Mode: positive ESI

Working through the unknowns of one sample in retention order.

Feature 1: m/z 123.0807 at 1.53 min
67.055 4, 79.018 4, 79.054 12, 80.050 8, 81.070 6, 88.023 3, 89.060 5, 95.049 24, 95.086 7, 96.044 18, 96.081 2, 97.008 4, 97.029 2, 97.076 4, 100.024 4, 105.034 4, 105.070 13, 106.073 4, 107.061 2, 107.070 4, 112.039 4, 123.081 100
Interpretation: C8H11O+; most likely C8H10O as [M+H]+. No structure assigned.
Assigned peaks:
  67.055 C5H7+ (C3H4O lost)
  79.018 C5H3O+ (C3H8 lost)
  79.054 C6H7+ (C2H4O lost)
  81.070 C6H9+ (C2H2O lost)
  95.049 C6H7O+ (C2H4 lost)
  95.086 C7H11+ (CO lost)
  105.070 C8H9+ (H2O lost)
  123.081 precursor

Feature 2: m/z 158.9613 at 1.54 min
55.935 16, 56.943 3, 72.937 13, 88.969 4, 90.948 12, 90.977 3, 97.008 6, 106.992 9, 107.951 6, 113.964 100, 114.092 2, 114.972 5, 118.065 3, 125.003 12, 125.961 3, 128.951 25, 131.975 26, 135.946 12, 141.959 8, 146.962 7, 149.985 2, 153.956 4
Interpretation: Likely inorganic or metal-containing ion.

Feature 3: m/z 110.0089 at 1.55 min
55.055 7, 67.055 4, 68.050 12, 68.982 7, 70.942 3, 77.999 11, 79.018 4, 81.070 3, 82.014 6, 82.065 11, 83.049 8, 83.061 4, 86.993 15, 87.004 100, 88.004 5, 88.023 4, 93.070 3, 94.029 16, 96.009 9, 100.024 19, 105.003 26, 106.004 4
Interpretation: Probably not a sample metabolite as such: magnesium adduct ion, MgC3H4NO2+.

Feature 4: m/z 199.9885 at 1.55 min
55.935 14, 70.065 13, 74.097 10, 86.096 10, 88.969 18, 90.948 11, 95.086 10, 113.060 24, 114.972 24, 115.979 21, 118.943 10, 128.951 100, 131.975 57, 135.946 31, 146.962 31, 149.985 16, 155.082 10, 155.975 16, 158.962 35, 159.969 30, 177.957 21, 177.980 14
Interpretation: Likely inorganic or metal-containing ion.

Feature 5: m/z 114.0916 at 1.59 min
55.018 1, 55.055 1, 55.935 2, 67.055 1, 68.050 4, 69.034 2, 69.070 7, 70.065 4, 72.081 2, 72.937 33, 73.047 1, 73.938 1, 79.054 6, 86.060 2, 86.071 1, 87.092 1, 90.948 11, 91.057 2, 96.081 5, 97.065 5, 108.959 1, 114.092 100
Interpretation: C6H12NO+; most likely C6H11NO as [M+H]+. No structure assigned.

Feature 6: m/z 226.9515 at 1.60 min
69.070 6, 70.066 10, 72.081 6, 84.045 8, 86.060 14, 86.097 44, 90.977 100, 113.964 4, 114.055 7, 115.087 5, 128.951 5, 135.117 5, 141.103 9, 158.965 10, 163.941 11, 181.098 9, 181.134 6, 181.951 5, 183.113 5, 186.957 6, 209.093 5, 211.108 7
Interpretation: Probably not a sample metabolite as such: salt cluster ion, C3HO4F3Na3+.

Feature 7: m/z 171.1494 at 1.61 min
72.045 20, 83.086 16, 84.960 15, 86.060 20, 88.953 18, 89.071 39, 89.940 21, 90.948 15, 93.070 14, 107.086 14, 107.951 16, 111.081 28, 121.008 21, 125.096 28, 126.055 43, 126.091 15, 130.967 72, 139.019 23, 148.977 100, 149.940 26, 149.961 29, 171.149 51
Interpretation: Tentative composition C9H19N2O+. Some main peaks are unassigned, so the spectrum may be mixed.

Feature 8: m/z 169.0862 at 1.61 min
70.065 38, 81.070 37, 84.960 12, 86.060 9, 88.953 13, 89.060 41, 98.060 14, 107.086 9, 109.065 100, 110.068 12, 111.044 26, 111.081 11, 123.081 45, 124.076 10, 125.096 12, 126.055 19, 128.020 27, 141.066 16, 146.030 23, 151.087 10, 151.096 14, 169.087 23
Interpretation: Losses from the precursor: CO2 to 125.096, CH2O2 to 123.081, C2H4O2 to 109.065. Small ions: 141.066 C6H9N2O2+, 126.055 C6H8NO2+, 125.096 C8H13O+, 124.076 C7H10NO+, 123.081 C8H11O+, 111.081 C7H11O+, 111.044 C6H7O2+, 109.065 C7H9O+, 107.086 C8H11+, 98.060 C5H8NO+, 89.060 C4H9O2+, 81.070 C6H9+.

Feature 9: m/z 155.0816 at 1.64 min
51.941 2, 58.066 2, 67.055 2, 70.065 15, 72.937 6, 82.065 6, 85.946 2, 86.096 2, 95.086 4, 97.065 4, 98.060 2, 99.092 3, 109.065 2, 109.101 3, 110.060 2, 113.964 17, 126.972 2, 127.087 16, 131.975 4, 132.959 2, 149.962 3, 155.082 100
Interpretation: C7H11N2O2+; most likely C7H10N2O2 as [M+H]+. No structure assigned.
Chance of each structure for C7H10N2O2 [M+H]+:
  0.32 Cyclo-prolylglycine, O=C1NCC(=O)N2CCCC12
  0.03 6,7,8,8a-tetrahydro-4H-pyrrolo[1,2-a]pyrazine-1,3-dione, O=C1CN2CCCC2C(=O)N1
  0.65 something else
Assigned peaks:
  58.066 C3H8N+ (C4H3NO2 lost)
  67.055 C5H7+ (C2H4N2O2 lost)
  70.065 C4H8N+ (C3H3NO2 lost)
  82.065 C5H8N+ (C2H3NO2 lost)
  97.065 C6H9O+ (CH2N2O lost)
  98.060 C5H8NO+ (C2H3NO lost)
  99.092 C5H11N2+ (C2O2 lost)
  110.060 C6H8NO+ (CH3NO lost)
  127.087 C6H11N2O+ (CO lost)
  155.082 precursor

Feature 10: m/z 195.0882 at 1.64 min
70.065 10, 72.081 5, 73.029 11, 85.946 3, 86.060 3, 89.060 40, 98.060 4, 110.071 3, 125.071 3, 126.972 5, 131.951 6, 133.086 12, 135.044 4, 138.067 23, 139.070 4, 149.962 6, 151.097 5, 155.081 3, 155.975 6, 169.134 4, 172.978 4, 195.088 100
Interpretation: Formula candidates: C8H11N4O2+, score 0.33. Small ions: 151.097 C6H15O4+, 138.067 C6H8N3O+, 133.086 C6H13O3+, 125.071 C6H9N2O+, 110.071 C5H8N3+, 98.060 C5H8NO+, 89.060 C4H9O2+, 86.060 C4H8NO+, 73.029 C3H5O2+, 72.081 C4H10N+, 70.065 C4H8N+.

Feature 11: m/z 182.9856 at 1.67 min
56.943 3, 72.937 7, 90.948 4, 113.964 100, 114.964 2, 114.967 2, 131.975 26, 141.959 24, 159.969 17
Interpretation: Likely inorganic or metal-containing ion.

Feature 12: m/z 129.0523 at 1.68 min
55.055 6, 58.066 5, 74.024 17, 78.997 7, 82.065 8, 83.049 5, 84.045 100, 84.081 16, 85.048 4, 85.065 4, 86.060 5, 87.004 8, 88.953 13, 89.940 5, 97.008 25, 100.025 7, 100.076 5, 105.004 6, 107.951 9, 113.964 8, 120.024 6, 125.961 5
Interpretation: Small ions: 84.045 C4H6NO+, 74.024 C2H4NO2+.

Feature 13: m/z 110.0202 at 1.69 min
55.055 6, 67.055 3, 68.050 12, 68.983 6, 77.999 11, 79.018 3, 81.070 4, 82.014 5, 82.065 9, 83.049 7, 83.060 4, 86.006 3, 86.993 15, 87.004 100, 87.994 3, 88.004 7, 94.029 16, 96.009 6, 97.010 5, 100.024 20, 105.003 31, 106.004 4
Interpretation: Probably not a sample metabolite as such: magnesium adduct ion, MgC2H4N3O+.

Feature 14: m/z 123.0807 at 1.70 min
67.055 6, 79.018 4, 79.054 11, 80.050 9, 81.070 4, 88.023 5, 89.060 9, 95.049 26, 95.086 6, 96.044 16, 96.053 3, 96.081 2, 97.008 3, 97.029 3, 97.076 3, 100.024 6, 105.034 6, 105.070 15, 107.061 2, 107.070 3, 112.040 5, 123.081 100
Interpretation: C8H11O+; most likely C8H10O as [M+H]+. No structure assigned.
Chance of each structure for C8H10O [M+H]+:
  0.12 1-Phenylethanol, CC(O)c1ccccc1
  0.05 2-Phenylethanol, OCCc1ccccc1
  0.05 2-Methylbenzyl alcohol, Cc1ccccc1CO
  0.78 something else
Assigned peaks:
  67.055 C5H7+ (C3H4O lost)
  79.018 C5H3O+ (C3H8 lost)
  79.054 C6H7+ (C2H4O lost)
  81.070 C6H9+ (C2H2O lost)
  95.049 C6H7O+ (C2H4 lost)
  95.086 C7H11+ (CO lost)
  105.070 C8H9+ (H2O lost)
  123.081 precursor

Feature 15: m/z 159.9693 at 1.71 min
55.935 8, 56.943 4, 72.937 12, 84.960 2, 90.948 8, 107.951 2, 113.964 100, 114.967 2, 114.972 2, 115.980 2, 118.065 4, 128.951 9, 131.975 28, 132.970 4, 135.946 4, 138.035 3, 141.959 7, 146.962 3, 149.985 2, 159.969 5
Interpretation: Likely inorganic or metal-containing ion.

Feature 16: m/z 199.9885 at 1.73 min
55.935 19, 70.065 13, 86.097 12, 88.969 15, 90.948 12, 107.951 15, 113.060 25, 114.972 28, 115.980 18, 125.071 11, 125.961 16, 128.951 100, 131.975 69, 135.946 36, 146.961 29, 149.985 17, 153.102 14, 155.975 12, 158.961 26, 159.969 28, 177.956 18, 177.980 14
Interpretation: Likely inorganic or metal-containing ion.

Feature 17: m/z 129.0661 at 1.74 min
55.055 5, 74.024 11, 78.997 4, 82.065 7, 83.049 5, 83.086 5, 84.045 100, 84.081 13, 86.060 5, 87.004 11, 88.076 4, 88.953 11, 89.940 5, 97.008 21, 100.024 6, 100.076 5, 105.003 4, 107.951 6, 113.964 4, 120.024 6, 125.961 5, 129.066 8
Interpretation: Ion formula C5H9N2O2+; adduct and structure open.
Chance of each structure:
  0.30 Glutamine, NC(=O)CCC(N)C(=O)O as [M+H-H2O]+
  0.03 Pyroglutamic acid amide, NC(=O)C1CCC(=O)N1 as [M+H]+
  0.67 something else
Assigned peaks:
  55.055 C4H7+ (CH2N2O2 lost)
  74.024 C2H4NO2+ (C3H5N lost)
  84.045 C4H6NO+ (CH3NO lost)
  86.060 C4H8NO+ (HNCO lost)
  129.066 precursor

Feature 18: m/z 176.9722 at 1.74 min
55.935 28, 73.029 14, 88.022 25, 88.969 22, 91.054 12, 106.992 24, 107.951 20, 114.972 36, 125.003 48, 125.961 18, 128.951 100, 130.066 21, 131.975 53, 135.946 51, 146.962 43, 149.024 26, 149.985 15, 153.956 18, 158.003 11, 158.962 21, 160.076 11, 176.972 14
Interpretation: Likely inorganic or metal-containing ion.

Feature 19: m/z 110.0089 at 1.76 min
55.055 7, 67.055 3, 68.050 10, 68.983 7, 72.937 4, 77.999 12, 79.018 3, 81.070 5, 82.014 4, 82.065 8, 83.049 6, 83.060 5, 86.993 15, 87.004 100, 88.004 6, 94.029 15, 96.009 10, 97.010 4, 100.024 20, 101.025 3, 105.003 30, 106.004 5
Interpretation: Probably not a sample metabolite as such: magnesium adduct ion, MgC3H4NO2+.

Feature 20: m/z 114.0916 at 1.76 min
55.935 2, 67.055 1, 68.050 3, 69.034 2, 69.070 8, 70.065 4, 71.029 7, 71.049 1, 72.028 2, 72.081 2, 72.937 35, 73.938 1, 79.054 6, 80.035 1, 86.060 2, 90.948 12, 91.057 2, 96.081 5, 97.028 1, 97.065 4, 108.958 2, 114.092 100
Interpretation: Ion formula C6H12NO+; adduct and structure open.

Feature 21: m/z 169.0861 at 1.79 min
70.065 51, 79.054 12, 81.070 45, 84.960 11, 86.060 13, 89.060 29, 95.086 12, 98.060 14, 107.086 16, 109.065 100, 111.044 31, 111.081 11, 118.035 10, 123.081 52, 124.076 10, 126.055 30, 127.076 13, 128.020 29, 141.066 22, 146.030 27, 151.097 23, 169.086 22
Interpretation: Losses from the precursor: C2H2O to 127.076, CH2O2 to 123.081, C2H4O2 to 109.065, C2H2O3 to 95.086. Small ions: 141.066 C6H9N2O2+, 127.076 C7H11O2+, 126.055 C6H8NO2+, 124.076 C7H10NO+, 123.081 C8H11O+, 111.081 C7H11O+, 111.044 C6H7O2+, 109.065 C7H9O+, 107.086 C8H11+, 98.060 C5H8NO+, 95.086 C7H11+, 89.060 C4H9O2+, 81.070 C6H9+, 79.054 C6H7+.

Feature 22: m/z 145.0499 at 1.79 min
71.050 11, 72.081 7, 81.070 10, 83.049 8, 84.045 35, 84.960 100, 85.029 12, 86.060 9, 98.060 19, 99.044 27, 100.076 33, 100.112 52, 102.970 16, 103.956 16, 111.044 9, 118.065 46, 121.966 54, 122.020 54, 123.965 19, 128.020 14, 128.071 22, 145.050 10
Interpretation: Ion formula C6H9O4+; adduct and structure open. Some main peaks are unassigned, so the spectrum may be mixed.
